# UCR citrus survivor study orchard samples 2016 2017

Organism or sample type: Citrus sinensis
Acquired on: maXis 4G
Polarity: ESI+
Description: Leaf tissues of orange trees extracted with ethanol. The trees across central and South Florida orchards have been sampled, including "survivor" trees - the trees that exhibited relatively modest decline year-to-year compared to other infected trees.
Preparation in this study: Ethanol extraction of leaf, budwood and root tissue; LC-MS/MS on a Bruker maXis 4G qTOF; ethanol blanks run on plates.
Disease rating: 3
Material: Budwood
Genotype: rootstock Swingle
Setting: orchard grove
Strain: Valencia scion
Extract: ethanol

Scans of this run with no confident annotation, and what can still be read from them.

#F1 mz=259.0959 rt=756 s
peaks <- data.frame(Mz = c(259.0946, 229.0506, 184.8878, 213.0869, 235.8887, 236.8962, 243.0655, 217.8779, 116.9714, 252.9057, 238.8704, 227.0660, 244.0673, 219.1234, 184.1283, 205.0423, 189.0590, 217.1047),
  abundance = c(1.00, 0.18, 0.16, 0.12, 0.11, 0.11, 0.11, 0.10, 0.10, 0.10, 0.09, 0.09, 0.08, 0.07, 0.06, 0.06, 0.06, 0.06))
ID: Fragment formulas: 243.0655 C14H11O4+, 229.0506 C13H9O4+. Best ion formula, uncertain: C15H15O4+.

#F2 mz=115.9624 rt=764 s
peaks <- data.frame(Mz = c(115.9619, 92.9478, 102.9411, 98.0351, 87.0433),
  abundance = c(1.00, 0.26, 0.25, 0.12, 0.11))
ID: Reads as inorganic or metal-containing ion. This scan alone may not settle the call. Confidence 0.78.

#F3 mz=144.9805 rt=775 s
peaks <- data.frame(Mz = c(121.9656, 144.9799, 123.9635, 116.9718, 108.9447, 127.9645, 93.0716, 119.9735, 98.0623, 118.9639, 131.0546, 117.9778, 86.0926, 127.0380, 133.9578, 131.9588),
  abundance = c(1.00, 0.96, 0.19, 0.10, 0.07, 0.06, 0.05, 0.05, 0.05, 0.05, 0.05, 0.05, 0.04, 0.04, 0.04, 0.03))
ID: Reads as inorganic or metal-containing ion. Confidence 0.80.

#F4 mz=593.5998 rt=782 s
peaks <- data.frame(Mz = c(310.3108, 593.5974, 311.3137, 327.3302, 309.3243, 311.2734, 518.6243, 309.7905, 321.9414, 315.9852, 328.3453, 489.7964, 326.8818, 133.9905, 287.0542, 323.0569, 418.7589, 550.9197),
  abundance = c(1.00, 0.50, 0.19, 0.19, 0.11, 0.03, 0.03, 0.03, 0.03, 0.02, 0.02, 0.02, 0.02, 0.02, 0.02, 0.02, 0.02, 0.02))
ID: Best ion formula, uncertain: C38H77N2O2+. This spectrum alone may not be enough to confirm it. Confidence 0.53.
Structure candidates for C38H76N2O2 [M+H]+, most likely first: CCCCCCCCCCCCCCCCCC(=O)NCCNC(=O)CCCCCCCCCCCCCCCCC, p=0.32 | not listed, p=0.68

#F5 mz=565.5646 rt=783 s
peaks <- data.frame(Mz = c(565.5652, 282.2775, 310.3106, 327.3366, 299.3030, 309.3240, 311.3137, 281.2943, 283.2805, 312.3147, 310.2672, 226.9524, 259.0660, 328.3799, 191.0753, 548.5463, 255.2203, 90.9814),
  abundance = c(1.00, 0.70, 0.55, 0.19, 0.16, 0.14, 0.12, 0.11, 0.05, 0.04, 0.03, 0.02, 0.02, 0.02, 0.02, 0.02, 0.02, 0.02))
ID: [M+H]+ of C36H72N2O2; probably N-[2-(hexadecanoylamino)ethyl]octadecanamide, CCCCCCCCCCCCCCCCCC(=O)NCCNC(=O)CCCCCCCCCCCCCCC or a near isomer. Confidence 0.72.
Structure candidates for C36H72N2O2 [M+H]+, most likely first: N-[2-(hexadecanoylamino)ethyl]octadecanamide, CCCCCCCCCCCCCCCCCC(=O)NCCNC(=O)CCCCCCCCCCCCCCC, p=0.72 | not listed, p=0.28

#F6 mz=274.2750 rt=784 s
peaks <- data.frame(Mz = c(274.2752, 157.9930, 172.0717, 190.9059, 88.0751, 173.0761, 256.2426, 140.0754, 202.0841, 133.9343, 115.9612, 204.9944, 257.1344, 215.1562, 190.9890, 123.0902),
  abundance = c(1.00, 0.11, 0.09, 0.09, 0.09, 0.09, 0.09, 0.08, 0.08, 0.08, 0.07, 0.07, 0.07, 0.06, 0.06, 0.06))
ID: Best ion formula, uncertain: C16H36NO2+. This scan alone may not settle the call.

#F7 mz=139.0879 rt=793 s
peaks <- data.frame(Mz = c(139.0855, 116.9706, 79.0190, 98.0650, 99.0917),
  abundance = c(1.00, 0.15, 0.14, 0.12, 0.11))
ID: Best ion formula, uncertain: C7H11N2O+. This scan alone may not settle the call.

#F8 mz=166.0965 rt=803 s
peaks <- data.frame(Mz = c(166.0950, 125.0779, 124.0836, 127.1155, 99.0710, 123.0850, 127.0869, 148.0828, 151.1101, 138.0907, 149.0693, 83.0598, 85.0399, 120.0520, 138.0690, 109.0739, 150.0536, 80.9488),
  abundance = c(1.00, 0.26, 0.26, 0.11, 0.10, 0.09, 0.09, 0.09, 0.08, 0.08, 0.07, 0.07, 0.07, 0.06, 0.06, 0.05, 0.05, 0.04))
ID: Neutral losses: NH3 to 149.0693. By mass alone: 85.0399 C3H5N2O+.

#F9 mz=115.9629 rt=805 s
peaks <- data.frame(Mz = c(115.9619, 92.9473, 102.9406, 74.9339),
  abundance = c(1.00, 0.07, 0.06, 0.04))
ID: Reads as inorganic or metal-containing ion. This scan alone may not settle the call. Confidence 0.76.

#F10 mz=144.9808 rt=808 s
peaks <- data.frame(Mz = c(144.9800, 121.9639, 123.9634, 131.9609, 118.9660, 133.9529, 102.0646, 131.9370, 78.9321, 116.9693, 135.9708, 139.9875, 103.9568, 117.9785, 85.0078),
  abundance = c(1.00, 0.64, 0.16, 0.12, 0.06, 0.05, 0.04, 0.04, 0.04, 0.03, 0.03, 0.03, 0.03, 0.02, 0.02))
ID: Reads as inorganic or metal-containing ion. Confidence 0.80.

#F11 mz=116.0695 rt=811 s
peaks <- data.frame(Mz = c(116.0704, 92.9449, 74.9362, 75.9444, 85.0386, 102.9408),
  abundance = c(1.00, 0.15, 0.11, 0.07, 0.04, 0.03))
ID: Ion formula C5H10NO2+; adduct and structure open. This scan alone may not settle the call.

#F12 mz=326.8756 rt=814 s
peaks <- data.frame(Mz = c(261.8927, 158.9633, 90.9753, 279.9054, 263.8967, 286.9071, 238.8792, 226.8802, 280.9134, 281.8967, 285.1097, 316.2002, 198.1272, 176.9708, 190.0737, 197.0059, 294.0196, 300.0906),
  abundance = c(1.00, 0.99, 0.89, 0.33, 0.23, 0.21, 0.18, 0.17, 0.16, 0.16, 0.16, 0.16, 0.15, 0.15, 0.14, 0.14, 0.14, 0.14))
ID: Reads as inorganic or metal-containing ion. This scan alone may not settle the call. Confidence 0.78.

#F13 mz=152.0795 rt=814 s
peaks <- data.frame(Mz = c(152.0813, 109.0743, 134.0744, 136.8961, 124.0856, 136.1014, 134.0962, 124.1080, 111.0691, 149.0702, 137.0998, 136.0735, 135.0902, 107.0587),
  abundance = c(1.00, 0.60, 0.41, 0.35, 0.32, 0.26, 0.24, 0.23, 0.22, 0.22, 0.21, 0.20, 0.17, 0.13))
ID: Neutral losses: CO to 124.0856, HNCO to 109.0743, CH3NO to 107.0587.

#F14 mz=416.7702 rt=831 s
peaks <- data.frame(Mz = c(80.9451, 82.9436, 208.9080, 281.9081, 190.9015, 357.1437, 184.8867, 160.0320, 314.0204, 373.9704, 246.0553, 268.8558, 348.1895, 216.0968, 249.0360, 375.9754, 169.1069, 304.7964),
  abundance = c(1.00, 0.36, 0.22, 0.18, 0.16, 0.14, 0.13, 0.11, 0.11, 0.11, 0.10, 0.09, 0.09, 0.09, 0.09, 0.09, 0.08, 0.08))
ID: Reads as inorganic or metal-containing ion. This scan alone may not settle the call. Confidence 0.73.

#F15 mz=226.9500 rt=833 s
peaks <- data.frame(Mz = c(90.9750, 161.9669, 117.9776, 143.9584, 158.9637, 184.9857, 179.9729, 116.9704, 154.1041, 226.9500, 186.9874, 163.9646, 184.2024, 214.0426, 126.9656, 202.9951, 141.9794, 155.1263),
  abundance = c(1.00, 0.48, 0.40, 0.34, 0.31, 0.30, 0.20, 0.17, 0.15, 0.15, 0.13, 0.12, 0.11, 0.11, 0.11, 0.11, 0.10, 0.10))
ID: Reads as inorganic or metal-containing ion. Confidence 0.80.

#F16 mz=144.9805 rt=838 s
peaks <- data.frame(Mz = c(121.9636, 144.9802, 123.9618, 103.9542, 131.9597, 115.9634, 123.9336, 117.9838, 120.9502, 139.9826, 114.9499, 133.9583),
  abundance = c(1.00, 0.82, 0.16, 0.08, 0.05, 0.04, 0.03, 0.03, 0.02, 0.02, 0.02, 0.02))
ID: Reads as inorganic or metal-containing ion. Confidence 0.80.

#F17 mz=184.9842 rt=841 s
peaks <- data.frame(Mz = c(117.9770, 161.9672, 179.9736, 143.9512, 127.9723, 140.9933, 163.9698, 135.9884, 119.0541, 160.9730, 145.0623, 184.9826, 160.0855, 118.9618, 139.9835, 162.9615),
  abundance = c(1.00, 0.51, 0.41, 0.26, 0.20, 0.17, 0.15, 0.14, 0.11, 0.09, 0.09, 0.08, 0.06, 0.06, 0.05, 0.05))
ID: Reads as inorganic or metal-containing ion. This scan alone may not settle the call. Confidence 0.71.

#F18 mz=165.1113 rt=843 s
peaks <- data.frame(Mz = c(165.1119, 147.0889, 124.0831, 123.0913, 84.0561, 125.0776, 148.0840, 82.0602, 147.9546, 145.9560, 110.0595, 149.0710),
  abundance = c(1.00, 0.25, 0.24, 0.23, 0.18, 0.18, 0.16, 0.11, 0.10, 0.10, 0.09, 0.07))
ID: Neutral losses: NH3 to 148.0840. Best ion formula, uncertain: C6H14N4Na+. This spectrum alone may not be enough to confirm it.

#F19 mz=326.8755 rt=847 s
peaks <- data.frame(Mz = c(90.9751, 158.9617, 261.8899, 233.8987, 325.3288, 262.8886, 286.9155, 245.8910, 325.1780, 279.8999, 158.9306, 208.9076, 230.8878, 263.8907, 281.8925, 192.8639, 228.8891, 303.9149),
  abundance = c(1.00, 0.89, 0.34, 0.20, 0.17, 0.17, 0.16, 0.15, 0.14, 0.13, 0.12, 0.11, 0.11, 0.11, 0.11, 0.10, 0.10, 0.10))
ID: Reads as inorganic or metal-containing ion. This scan alone may not settle the call. Confidence 0.76.

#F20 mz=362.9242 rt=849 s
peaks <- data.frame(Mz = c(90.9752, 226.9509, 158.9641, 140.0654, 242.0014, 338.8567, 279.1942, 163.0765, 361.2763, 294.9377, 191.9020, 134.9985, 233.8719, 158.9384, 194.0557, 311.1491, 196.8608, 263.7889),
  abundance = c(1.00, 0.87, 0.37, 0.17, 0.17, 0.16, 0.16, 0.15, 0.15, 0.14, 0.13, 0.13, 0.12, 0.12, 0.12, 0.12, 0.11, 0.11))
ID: Reads as inorganic or metal-containing ion. This scan alone may not settle the call. Confidence 0.75.

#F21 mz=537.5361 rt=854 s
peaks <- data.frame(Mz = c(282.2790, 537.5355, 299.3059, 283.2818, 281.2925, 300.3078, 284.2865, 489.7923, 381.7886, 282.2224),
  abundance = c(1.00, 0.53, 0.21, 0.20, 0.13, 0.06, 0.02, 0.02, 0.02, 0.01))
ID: Peaks explained: 299.3059 C18H39N2O+, 282.2790 C18H36NO+, 281.2925 C18H37N2+. Tentatively N-[2-(hexadecanoylamino)ethyl]hexadecanamide, CCCCCCCCCCCCCCCC(=O)NCCNC(=O)CCCCCCCCCCCCCCC or a related isomer (C34H68N2O2, [M+H]+). Class: Fatty Acyls. Confidence 0.68.
Structure candidates for C34H68N2O2 [M+H]+, most likely first: N-[2-(hexadecanoylamino)ethyl]hexadecanamide, CCCCCCCCCCCCCCCC(=O)NCCNC(=O)CCCCCCCCCCCCCCC, p=0.68 | not listed, p=0.32

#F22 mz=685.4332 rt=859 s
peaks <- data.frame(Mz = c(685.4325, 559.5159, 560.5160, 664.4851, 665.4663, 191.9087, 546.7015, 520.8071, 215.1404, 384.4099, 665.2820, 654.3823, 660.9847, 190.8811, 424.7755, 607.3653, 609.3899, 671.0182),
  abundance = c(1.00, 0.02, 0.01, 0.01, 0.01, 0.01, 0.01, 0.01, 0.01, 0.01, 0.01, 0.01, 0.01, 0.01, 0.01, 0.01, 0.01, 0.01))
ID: Best ion formula, uncertain: C42H63NaO4P+. This ion alone may not settle the call.

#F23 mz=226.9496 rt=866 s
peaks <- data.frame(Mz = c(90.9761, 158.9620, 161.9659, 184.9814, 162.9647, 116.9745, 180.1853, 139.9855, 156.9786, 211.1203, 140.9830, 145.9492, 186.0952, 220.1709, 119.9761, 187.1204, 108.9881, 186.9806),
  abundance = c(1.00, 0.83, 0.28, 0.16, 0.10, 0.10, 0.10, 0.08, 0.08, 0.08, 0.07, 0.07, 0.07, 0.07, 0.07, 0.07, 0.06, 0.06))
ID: Reads as inorganic or metal-containing ion. Confidence 0.80.

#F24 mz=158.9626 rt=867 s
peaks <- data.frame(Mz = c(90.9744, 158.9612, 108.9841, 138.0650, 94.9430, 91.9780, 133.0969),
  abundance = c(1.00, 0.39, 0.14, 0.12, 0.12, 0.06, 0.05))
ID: Reads as salt cluster ion (C2H2O4Na3+). Confidence 0.97.

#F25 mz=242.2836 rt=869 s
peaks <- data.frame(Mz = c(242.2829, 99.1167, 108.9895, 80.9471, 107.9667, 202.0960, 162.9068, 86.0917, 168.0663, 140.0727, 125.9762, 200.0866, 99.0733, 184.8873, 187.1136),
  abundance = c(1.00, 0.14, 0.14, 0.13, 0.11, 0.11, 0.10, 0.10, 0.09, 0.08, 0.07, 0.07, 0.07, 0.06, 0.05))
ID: Best ion formula, uncertain: C16H36N+.
